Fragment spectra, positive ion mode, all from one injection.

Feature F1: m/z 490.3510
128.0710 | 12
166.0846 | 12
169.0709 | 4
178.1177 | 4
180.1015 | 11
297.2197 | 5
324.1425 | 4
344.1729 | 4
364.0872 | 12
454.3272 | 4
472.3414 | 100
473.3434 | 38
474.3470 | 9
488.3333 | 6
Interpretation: Best ion formula, uncertain: C29H48NO5+. Retention time: 335 s.

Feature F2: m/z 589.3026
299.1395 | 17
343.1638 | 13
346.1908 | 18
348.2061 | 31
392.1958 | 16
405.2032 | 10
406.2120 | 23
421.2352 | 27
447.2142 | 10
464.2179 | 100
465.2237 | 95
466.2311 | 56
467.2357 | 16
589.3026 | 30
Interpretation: Fragment formulas: 466.2311 C26H32N3O5+, 465.2237 C28H33O6+, 392.1958 C23H26N3O3+, 348.2061 C22H26N3O+. C33H41N4O6+; most likely C33H40N4O6 as [M+H]+. No structure assigned. Likely class: Tetrapyrroles and derivatives. Retention time: 365 s.
Candidates for C33H40N4O6 [M+H]+, with the chance of each: 0.13 CC=C1C(=CC2=NC(=Cc3[nH]c(CC4NC(=O)C(CC)=C4C)c(C)c3CCC(=O)O)C(CCC(=O)O)=C2C)NC(=O)C1C (in silico); 0.87 other

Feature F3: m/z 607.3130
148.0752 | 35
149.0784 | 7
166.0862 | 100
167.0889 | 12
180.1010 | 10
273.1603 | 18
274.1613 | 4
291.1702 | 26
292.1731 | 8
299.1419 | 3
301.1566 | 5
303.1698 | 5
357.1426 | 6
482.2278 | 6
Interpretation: Assigned ions: 357.1426 C19H21N2O5+, 301.1566 C22H21O+, 291.1702 C16H23N2O3+, 180.1010 C10H14NO2+, 166.0862 C9H12NO2+, 148.0752 C9H10NO+. C33H43N4O7+; most likely C33H42N4O7 as [M+H]+. No structure assigned. Likely class: Tetrapyrroles and derivatives. Retention time: 385 s.

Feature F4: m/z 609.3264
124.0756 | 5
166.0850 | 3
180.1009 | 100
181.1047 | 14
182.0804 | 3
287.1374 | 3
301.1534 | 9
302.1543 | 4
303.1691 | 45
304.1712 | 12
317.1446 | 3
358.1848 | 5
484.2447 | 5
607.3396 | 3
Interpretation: Assigned ions: 303.1691 C17H23N2O3+, 301.1534 C17H21N2O3+, 180.1009 C10H14NO2+. C33H45N4O7+; most likely C33H44N4O7 as [M+H]+. No structure assigned. Retention time: 350 s.
Candidates for C33H44N4O7 [M+H]+, with the chance of each: 0.30 CCC1=C(C)C(Cc2[nH]c(Cc3[nH]c(CC4NC(=O)C(C)=C4CCO)c(C)c3CCC(=O)O)c(CCC(=O)O)c2C)NC1=O; 0.04 CC=C1C(=O)NC(Cc2[nH]c(Cc3[nH]c(=CC4NC(=O)C(C)C4CC)c(=CO)c3CCC(=O)O)c(CCC(=O)O)c2C)C1C; 0.04 CCC1C(=O)NC(Cc2[nH]c(Cc3[nH]c(C=C4NC(=O)C(C)C4CC)c(C)c3CCC(=O)O)c(CCC(=O)O)c2C)C1=CO; 0.62 other

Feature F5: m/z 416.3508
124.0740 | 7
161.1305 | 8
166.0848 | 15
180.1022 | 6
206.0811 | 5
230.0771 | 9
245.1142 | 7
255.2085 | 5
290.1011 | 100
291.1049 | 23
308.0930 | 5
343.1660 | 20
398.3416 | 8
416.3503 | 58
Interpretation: Best ion formula, uncertain: C27H46NO2+. Some main peaks are unassigned, so the spectrum may be mixed. Retention time: 345 s.

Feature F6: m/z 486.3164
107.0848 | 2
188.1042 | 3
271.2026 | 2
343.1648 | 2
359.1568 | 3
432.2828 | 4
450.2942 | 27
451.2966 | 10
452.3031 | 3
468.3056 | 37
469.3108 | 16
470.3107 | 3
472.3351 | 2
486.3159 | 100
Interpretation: Losses from the precursor: H2O to 468.3056, 2 H2O to 450.2942, 3 H2O to 432.2828. Low-mass fragments fit 107.0848 C8H11+. Ranked ion formulas (unconfirmed): C24H44N3O7+, score 0.28. Retention time: 375 s.

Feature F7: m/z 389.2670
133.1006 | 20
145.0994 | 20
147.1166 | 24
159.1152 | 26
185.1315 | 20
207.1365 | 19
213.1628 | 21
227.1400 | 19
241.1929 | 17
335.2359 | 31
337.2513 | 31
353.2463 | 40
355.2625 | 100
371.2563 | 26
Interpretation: Losses from the precursor: H2O to 371.2563. Fragment formulas: 353.2463 C24H33O2+, 335.2359 C24H31O+. The ion is C24H37O4+. Likely class: Steroids and steroid derivatives. Retention time: 361 s.

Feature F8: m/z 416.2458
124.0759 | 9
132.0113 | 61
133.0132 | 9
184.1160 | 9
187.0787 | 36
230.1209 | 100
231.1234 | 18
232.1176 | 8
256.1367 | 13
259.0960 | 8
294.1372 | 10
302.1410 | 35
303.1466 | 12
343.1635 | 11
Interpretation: Low-mass fragments fit 124.0759 C7H10NO+. Retention time: 389 s.

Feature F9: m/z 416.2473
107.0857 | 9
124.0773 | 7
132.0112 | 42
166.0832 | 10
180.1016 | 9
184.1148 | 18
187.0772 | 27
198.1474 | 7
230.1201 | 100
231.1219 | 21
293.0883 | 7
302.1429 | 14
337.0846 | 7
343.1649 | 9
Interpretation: Low-mass fragments fit 107.0857 C8H11+. Ranked ion formulas (unconfirmed): C21H38NO5S+, score 0.08. Retention time: 390 s.

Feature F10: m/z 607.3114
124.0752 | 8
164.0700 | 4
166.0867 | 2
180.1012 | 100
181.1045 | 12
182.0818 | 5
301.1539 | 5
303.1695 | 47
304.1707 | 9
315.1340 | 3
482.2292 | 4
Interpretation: C33H43N4O7+; most likely C33H42N4O7 as [M+H]+. No structure assigned. Likely class: Tetrapyrroles and derivatives. Retention time: 346 s.

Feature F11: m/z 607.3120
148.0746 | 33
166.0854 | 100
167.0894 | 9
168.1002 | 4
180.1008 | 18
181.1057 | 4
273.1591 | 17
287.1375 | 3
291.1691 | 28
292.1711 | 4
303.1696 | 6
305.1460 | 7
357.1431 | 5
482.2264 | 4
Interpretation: C33H43N4O7+; most likely C33H42N4O7 as [M+H]+. No structure assigned. Likely class: Tetrapyrroles and derivatives. Retention time: 383 s.

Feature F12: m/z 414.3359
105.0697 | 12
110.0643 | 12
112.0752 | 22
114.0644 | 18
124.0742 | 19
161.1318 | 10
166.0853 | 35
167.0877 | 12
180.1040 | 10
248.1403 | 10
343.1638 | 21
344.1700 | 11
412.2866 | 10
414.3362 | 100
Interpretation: Best ion formula, uncertain: C27H44NO2+. Retention time: 356 s.

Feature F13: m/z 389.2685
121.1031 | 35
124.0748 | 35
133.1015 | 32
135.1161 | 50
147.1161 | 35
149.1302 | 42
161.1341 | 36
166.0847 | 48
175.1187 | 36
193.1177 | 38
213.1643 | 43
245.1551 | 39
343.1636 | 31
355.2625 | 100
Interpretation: The ion is C24H37O4+. Some main peaks are unassigned, so the spectrum may be mixed. Retention time: 390 s.

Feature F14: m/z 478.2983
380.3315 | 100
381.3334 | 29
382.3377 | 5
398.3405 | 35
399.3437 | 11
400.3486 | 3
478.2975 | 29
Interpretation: Losses from the precursor: SO3 to 398.3405. Best ion formula, uncertain: C27H44NO4S+. This ion alone may not settle the call. Retention time: 356 s.

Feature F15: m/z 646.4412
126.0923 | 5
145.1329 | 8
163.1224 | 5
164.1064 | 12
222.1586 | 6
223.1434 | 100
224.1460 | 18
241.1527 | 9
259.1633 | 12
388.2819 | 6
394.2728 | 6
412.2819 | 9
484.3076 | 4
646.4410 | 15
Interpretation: Low-mass fragments fit 164.1064 C10H14NO+, 145.1329 C7H17N2O+. Retention time: 349 s.

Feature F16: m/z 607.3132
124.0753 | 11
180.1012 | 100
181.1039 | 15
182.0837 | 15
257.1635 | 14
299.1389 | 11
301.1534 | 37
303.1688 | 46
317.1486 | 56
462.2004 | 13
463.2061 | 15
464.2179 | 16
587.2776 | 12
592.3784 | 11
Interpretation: C33H43N4O7+; most likely C33H42N4O7 as [M+H]+. No structure assigned. Likely class: Tetrapyrroles and derivatives. Retention time: 342 s.

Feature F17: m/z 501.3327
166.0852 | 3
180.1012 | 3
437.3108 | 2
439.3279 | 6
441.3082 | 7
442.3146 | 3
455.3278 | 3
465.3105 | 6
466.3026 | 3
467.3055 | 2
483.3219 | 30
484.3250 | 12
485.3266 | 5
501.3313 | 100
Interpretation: Losses from the precursor: H2O to 483.3219, 2 H2O to 465.3105, C2H4O2 to 441.3082. Retention time: 385 s.

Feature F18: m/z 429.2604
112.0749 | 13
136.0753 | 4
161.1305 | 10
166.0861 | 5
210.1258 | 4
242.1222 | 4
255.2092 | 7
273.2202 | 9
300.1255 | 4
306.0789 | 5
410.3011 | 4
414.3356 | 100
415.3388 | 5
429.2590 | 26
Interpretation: Best ion formula, uncertain: C24H38NaO5+. A better scan would help confirm this. Some main peaks are unassigned, so the spectrum may be mixed. Retention time: 355 s.

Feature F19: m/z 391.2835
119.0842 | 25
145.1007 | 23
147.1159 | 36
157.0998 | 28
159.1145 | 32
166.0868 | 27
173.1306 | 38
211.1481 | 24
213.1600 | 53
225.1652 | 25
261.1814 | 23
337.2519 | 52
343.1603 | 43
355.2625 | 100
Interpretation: Losses from the precursor: 2 H2O to 355.2625, 3 H2O to 337.2519. The ion is C24H39O4+. Retention time: 336 s.

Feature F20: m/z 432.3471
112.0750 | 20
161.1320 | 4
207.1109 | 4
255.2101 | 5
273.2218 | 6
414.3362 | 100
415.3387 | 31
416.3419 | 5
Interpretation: Losses from the precursor: H2O to 414.3362. Fragment formulas: 414.3362 C27H44NO2+, 255.2101 C19H27+, 161.1320 C12H17+, 112.0750 C6H10NO+. Tentatively CC1CNC2C(C)C3C(CC4C5CCC6CC(O)CCC6(C)C5CCC43C)OC2(O)C1 or a related isomer (C27H45NO3, [M+H]+). Likely class: Steroids and steroid derivatives. Retention time: 357 s.
Candidates for C27H45NO3 [M+H]+, with the chance of each: 0.35 CC1CNC2C(C)C3C(CC4C5CCC6CC(O)CCC6(C)C5CCC43C)OC2(O)C1; 0.06 CC1CNC2(CC1O)OC1CC3C4CCC5CC(O)CCC5(C)C4CCC3(C)C1C2C; 0.03 Peimine, CC1CCC2N(C1)CC1C3CC4C(CC(O)C5CC(O)CCC54C)C3CCC1C2(C)O; 0.56 other

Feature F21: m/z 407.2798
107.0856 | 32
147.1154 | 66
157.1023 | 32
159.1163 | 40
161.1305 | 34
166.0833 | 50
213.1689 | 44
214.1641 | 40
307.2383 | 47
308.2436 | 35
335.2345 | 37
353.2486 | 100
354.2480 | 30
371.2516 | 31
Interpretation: Main product ions: 335.2345 C24H31O+, 159.1163 C12H15+, 147.1154 C11H15+, 107.0856 C8H11+. The ion is C24H39O5+. Retention time: 390 s.

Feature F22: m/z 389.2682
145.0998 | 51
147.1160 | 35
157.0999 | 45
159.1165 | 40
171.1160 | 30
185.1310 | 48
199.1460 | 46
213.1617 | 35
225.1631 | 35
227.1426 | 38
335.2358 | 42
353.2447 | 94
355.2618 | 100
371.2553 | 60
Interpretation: Losses from the precursor: H2O to 371.2553, 2 H2O to 353.2447, 3 H2O to 335.2358. The ion is C24H37O4+. Likely class: Steroids and steroid derivatives. Retention time: 370 s.

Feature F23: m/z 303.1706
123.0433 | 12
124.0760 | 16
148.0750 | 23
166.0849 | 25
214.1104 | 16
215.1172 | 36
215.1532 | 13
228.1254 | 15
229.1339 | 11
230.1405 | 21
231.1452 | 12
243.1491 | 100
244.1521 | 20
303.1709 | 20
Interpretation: Losses from the precursor: C2H4O2 to 243.1491. Tentatively CCC1=C(C)C(=O)NC1=Cc1[nH]c(C)c(CCC(=O)O)c1C or a related isomer (C17H22N2O3, [M+H]+). Likely class: Tetrapyrroles and derivatives. Retention time: 388 s.
Candidates for C17H22N2O3 [M+H]+, with the chance of each: 0.10 CCC1=C(C)C(=O)NC1=Cc1[nH]c(C)c(CCC(=O)O)c1C; 0.04 CCC1=C(CC)C(=Cc2[nH]cc(CCC(=O)O)c2C)NC1=O; 0.03 CCC1=C(C)C(=O)NC1=Cc1cc(C)c(CCCC(=O)O)[nH]1; 0.83 other

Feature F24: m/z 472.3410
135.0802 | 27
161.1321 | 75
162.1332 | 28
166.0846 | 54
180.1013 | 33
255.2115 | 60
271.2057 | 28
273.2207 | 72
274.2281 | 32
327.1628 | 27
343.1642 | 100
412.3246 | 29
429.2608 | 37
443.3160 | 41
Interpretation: Assigned ions: 273.2207 C19H29O+, 271.2057 C19H27O+, 180.1013 C10H14NO2+, 166.0846 C9H12NO2+, 161.1321 C12H17+, 135.0802 C9H11O+. Best ion formula, uncertain: C29H46NO4+. Retention time: 353 s.

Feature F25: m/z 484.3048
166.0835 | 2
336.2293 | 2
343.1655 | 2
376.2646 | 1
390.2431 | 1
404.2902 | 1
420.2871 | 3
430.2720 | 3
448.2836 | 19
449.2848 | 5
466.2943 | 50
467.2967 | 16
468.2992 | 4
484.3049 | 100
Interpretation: Losses from the precursor: H2O to 466.2943, 2 H2O to 448.2836. Assigned ions: 466.2943 C29H40NO4+, 448.2836 C29H38NO3+. C29H42NO5+; most likely C29H41NO5 as [M+H]+. No structure assigned. Retention time: 345 s.
Candidates for C29H41NO5 [M+H]+, with the chance of each: 0.13 CC1CC(=O)C2CC(=O)C3C(C)(CC45OC(=O)CC3(C)C4(C)CCC34CC(C)CC(CN35)O4)C2C1 (in silico); 0.06 C=C1CC2C(CC(=O)C3C2(C)CC24OC(=O)CC3(C)C2(C)CCC23CC(C)CC(CN24)O3)CC1O; 0.81 other

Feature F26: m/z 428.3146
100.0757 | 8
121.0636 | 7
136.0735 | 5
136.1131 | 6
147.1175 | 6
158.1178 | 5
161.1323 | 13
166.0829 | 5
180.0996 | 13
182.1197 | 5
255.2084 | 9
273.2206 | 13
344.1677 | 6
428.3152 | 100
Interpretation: Best ion formula, uncertain: C27H42NO3+. Retention time: 340 s.

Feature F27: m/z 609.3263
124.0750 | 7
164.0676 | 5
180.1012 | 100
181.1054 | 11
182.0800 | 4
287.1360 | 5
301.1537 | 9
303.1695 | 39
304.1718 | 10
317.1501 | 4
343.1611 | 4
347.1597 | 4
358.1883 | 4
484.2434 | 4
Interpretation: C33H45N4O7+; most likely C33H44N4O7 as [M+H]+. No structure assigned. Likely class: Tetrapyrroles and derivatives. Retention time: 351 s.
Candidates for C33H44N4O7 [M+H]+, with the chance of each: 0.30 CCC1=C(C)C(Cc2[nH]c(Cc3[nH]c(CC4NC(=O)C(C)=C4CCO)c(C)c3CCC(=O)O)c(CCC(=O)O)c2C)NC1=O; 0.04 CC=C1C(=O)NC(Cc2[nH]c(Cc3[nH]c(=CC4NC(=O)C(C)C4CC)c(=CO)c3CCC(=O)O)c(CCC(=O)O)c2C)C1C; 0.04 CCC1C(=O)NC(Cc2[nH]c(Cc3[nH]c(C=C4NC(=O)C(C)C4CC)c(C)c3CCC(=O)O)c(CCC(=O)O)c2C)C1=CO; 0.62 other

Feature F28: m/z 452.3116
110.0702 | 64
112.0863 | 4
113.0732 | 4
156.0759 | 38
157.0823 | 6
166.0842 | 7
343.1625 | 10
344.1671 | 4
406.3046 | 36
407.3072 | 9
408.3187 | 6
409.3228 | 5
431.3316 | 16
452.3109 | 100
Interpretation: Losses from the precursor: CH2O2 to 406.3046. C24H42N3O5+; most likely C24H41N3O5 as [M+H]+. No structure assigned. A better scan would help confirm this. Retention time: 339 s.

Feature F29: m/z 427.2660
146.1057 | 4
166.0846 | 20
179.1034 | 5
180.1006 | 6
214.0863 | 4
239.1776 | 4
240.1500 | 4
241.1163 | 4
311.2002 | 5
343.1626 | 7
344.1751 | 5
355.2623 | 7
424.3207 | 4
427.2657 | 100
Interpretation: Not annotated. Retention time: 367 s.

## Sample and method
Organisms in the study include: Homo sapiens, Rattus norvegicus
Acquired on: maXis
Preparation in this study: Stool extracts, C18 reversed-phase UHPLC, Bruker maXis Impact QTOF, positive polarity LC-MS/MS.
Material: stool
Method: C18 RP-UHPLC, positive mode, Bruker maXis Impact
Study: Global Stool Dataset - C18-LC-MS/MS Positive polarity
